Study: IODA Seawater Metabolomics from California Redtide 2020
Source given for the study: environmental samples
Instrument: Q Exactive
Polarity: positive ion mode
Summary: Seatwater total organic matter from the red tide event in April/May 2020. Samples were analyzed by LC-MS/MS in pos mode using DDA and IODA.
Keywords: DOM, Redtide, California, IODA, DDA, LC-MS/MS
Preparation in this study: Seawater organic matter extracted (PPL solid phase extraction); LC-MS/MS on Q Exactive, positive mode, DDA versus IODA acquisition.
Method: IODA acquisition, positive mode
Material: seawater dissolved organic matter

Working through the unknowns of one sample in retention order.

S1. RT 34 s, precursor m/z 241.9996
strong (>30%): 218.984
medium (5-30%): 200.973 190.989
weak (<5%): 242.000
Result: Likely inorganic or metal-containing ion. Confidence 0.80.

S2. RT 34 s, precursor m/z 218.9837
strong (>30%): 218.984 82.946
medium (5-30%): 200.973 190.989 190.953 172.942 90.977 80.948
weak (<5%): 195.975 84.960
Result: Likely inorganic or metal-containing ion. Confidence 0.80.

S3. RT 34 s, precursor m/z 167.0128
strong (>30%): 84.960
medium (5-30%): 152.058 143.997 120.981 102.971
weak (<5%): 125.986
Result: Likely inorganic or metal-containing ion. Confidence 0.80.

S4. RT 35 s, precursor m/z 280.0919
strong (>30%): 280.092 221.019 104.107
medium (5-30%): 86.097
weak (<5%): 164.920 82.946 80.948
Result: Likely Glycero-3-phosphocholine, C[N+](C)(C)CCOP(=O)([O-])OCC(O)CO (C8H20NO6P, [M+Na]+). Confidence 0.85.
Peak formulas, by exact mass: 280.092 = precursor | 221.019 = C5H11NaO6P+ (piece *CCOP(=O)([O-])OCC(O)CO) | 104.107 = C5H14NO+ choline | 86.097 = C5H12N+
Chance of each structure for C8H20NO6P [M+Na]+: Glycero-3-phosphocholine, C[N+](C)(C)CCOP(=O)([O-])OCC(O)CO: 0.85 | beta-glycerylphosphocholine, C[N+](C)(C)CCOP(=O)([O-])OC(CO)CO: 0.03 | not listed: 0.12

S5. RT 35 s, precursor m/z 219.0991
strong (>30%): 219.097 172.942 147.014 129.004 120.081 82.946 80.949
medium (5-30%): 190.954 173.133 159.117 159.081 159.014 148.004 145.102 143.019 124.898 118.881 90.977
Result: No confident formula. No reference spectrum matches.

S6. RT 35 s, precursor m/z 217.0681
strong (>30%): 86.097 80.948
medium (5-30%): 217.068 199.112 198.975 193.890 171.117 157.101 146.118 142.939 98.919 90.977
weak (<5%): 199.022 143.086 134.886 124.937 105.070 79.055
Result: By mass alone: 157.101 C12H13+. No confident formula. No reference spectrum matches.

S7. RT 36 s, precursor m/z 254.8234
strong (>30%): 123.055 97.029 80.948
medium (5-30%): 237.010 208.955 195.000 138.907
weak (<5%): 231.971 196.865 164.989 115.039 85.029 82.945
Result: Reads as salt cluster ion (Cl4Na5+). Confidence 0.96.

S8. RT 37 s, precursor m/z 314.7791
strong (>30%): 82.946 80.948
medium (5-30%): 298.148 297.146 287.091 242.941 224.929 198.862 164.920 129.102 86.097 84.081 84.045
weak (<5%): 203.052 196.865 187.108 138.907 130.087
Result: Likely inorganic or metal-containing ion. This scan alone may not settle the call. Confidence 0.78.
